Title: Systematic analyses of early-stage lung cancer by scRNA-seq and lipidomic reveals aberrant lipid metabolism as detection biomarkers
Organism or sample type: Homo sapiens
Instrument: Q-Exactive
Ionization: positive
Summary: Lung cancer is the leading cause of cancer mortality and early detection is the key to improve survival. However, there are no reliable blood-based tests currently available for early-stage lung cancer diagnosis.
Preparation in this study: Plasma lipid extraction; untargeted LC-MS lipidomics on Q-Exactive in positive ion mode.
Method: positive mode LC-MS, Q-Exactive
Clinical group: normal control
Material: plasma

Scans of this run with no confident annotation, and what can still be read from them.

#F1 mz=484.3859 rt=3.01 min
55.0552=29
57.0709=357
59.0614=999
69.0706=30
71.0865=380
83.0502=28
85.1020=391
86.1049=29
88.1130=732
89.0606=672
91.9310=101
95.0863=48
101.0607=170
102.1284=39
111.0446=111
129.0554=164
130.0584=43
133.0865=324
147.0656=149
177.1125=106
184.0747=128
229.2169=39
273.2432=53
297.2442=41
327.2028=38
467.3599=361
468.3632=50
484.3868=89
Composition C24H54NO8+; not identified further. (p = 0.98).
Annotated peaks: 484.3868 C24H54NO8+ (precursor) | 467.3599 C24H51O8+ (NH3 lost) | 177.1125 C8H17O4+ | 147.0656 C6H11O4+ | 133.0865 C6H13O3+ | 129.0554 C6H9O3+ | 111.0446 C6H7O2+ | 101.0607 C5H9O2+ | 95.0863 C7H11+ | 89.0606 C4H9O2+ | 85.1020 C6H13+ | 71.0865 C5H11+ | 57.0709 C4H9+

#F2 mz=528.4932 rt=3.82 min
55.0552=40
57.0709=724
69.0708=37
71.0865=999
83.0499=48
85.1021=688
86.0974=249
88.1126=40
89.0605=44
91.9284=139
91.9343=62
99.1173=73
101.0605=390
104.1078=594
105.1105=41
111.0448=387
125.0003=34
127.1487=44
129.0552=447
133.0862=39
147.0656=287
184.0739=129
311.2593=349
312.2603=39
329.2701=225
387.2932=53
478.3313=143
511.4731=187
By mass alone: 104.1078 C5H14NO+, 99.1173 C7H15+, 86.0974 C5H12N+, 85.1021 C6H13+, 71.0865 C5H11+, 57.0709 C4H9+. Commonly read as 104.1078 (choline), though other structures fit.

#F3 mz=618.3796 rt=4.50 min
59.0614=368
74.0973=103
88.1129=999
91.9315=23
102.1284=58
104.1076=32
By mass alone: 102.1284 C6H16N+, 88.1129 C5H14N+, 74.0973 C4H12N+, 59.0614 C2H7N2+.

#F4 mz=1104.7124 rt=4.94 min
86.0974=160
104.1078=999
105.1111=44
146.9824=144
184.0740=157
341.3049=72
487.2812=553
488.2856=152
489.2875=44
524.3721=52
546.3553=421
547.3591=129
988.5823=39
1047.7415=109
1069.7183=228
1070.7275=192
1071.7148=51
Precursor loses H2S to 1070.7275. By mass alone: 104.1078 C5H14NO+, 86.0974 C5H12N+. Commonly read as 104.1078 (choline), though other structures fit.

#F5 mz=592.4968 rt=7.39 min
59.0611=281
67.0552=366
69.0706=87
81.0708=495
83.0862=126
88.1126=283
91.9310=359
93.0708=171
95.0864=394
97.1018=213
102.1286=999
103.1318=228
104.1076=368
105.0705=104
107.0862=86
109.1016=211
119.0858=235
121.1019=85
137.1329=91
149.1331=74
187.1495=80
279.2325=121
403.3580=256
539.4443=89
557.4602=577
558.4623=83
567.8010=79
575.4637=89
Candidate ion formulas, none certain: C36H66NO5+ (82% of fragment height). Precursor loses H2O + NH3 to 557.4602. By mass alone: 149.1331 C11H17+, 137.1329 C10H17+, 121.1019 C9H13+, 119.0858 C9H11+, 109.1016 C8H13+, 107.0862 C8H11+, 105.0705 C8H9+, 104.1076 C5H14NO+, 102.1286 C6H16N+, 97.1018 C7H13+, 95.0864 C7H11+, 93.0708 C7H9+, 88.1126 C5H14N+, 83.0862 C6H11+, 81.0708 C6H9+, 69.0706 C5H9+, 67.0552 C5H7+, 59.0611 C2H7N2+. Commonly read as 104.1076 (choline), though other structures fit.

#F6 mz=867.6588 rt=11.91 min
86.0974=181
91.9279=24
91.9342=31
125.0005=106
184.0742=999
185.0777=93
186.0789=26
Best ion formula, uncertain: C49H92N2O8P+. (p = 0.54).
Annotated peaks: 125.0005 C2H6O4P+ | 86.0974 C5H12N+

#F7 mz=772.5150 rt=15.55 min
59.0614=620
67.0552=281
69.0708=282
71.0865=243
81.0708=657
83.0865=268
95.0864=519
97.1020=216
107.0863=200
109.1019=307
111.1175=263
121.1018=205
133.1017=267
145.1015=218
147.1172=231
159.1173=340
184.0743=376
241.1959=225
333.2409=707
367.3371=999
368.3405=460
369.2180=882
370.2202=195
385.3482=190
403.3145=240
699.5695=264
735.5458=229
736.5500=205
By mass alone: 159.1173 C12H15+, 147.1172 C11H15+, 133.1017 C10H13+, 121.1018 C9H13+, 111.1175 C8H15+, 109.1019 C8H13+, 107.0863 C8H11+, 97.1020 C7H13+, 95.0864 C7H11+, 83.0865 C6H11+, 81.0708 C6H9+, 71.0865 C5H11+, 69.0708 C5H9+, 67.0552 C5H7+, 59.0614 C2H7N2+.

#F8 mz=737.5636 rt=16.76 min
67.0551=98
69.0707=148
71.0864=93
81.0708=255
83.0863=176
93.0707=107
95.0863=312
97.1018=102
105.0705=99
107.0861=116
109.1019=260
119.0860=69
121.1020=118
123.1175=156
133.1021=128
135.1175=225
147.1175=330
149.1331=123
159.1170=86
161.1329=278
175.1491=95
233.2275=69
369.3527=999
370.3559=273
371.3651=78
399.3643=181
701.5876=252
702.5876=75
A weak lead: CE 22:5, C49H78O2, [M+K]+. This ion alone may not settle the call. (p = 0.66).
Annotated peaks: 399.3643 C28H47O+ | 369.3527 C27H45+ | 233.2275 C17H29+ | 175.1491 C13H19+ | 161.1329 C12H17+ | 159.1170 C12H15+ | 149.1331 C11H17+ | 147.1175 C11H15+ | 135.1175 C10H15+ | 133.1021 C10H13+ | 123.1175 C9H15+ | 121.1020 C9H13+ | 119.0860 C9H11+ | 109.1019 C8H13+ | 107.0861 C8H11+ | 105.0705 C8H9+ | 97.1018 C7H13+ | 95.0863 C7H11+ | 93.0707 C7H9+ | 83.0863 C6H11+ | 81.0708 C6H9+ | 71.0864 C5H11+ | 69.0707 C5H9+ | 67.0551 C5H7+

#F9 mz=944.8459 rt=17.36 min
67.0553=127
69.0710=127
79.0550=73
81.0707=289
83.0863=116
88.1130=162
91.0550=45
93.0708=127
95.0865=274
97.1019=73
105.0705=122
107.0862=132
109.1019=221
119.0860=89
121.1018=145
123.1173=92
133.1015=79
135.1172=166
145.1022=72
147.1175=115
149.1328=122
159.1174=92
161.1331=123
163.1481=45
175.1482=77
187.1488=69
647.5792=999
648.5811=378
By mass alone: 161.1331 C12H17+, 159.1174 C12H15+, 147.1175 C11H15+, 145.1022 C11H13+, 135.1172 C10H15+, 133.1015 C10H13+, 123.1173 C9H15+, 121.1018 C9H13+, 119.0860 C9H11+, 109.1019 C8H13+, 107.0862 C8H11+, 105.0705 C8H9+, 97.1019 C7H13+, 95.0865 C7H11+, 93.0708 C7H9+, 88.1130 C5H14N+, 83.0863 C6H11+, 81.0707 C6H9+, 79.0550 C6H7+, 69.0710 C5H9+, 67.0553 C5H7+.

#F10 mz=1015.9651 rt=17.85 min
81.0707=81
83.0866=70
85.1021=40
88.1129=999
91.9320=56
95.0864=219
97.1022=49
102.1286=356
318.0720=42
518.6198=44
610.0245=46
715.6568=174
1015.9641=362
By mass alone: 102.1286 C6H16N+, 95.0864 C7H11+, 88.1129 C5H14N+, 83.0866 C6H11+, 81.0707 C6H9+.
